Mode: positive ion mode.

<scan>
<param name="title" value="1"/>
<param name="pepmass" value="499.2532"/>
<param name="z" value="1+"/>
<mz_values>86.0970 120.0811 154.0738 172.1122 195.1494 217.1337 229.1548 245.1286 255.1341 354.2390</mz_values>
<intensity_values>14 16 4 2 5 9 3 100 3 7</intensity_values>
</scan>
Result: Tentative formulas, best first: C24H36N4NaO6+ (100% of fragment height). Low-mass fragments fit 120.0811 C8H10N+, 86.0970 C5H12N+. Possible markers: 120.0811 (phenylalanine immonium). Retention 208 s.

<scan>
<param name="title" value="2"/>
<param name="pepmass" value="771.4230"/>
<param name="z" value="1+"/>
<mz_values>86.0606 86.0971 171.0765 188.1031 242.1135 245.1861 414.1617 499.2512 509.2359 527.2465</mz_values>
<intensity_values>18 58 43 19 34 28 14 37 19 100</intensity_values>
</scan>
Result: Low-mass fragments fit 171.0765 C7H11N2O3+, 86.0971 C5H12N+, 86.0606 C4H8NO+. Possible markers: 86.0971 (leucine or isoleucine immonium). Retention 194 s.

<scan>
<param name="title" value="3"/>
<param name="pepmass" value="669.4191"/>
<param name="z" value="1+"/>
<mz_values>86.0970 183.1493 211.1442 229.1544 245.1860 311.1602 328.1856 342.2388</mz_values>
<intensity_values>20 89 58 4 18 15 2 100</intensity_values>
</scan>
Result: Low-mass fragments fit 86.0970 C5H12N+. Possible markers: 86.0970 (leucine or isoleucine immonium). Retention 206 s.

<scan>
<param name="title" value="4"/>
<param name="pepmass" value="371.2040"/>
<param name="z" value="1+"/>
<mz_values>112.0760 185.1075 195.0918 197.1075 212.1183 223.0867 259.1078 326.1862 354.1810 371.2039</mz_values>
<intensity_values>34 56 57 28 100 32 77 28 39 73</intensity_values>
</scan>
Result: Low-mass fragments fit 112.0760 C6H10NO+. Retention 191 s.

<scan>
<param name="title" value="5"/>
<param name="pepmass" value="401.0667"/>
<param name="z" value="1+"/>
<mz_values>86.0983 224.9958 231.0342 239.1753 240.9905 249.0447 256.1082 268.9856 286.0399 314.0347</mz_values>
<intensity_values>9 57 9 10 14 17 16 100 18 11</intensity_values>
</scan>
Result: Tentative formulas, best first: C17H19Cl2N2O5+ (71% of fragment height). Retention 214 s.

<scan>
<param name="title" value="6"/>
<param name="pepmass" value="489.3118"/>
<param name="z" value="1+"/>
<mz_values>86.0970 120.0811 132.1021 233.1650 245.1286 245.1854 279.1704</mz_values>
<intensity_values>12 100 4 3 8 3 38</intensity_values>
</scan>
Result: Tentative formulas, best first: C31H41N2O3+ (100% of fragment height). The first would be C31H40N2O3 as [M+H]+. Under C31H41N2O3+: fragments: 279.1704 C15H23N2O3+, 245.1286 C14H17N2O2+, 120.0811 C8H10N+, 86.0970 C5H12N+. Retention 214 s.

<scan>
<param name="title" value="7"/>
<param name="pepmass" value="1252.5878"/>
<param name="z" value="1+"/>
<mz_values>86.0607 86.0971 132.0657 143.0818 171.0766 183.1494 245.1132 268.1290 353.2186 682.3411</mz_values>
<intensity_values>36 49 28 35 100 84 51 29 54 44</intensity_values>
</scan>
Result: Low-mass fragments fit 171.0766 C7H11N2O3+, 143.0818 C6H11N2O2+, 132.0657 C5H10NO3+, 86.0971 C5H12N+, 86.0607 C4H8NO+. Possible markers: 86.0971 (leucine or isoleucine immonium). Retention 212 s.

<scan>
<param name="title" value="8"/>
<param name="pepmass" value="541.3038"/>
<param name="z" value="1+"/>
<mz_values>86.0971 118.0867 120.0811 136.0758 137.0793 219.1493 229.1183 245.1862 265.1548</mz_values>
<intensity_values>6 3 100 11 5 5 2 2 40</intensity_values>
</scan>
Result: Low-mass fragments fit 136.0758 C8H10NO+, 120.0811 C8H10N+, 86.0971 C5H12N+. Possible markers: 120.0811 (phenylalanine immonium). Retention 190 s.

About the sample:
Organism: Alteromonas
MS platform: Q Exactive
Preparation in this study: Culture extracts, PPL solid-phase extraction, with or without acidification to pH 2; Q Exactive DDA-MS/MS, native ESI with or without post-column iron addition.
Genotype: wild type
Extract: PPL SPE, not acidified
Medium: iron-supplemented medium
Method: native ESI with post-column iron addition
Title: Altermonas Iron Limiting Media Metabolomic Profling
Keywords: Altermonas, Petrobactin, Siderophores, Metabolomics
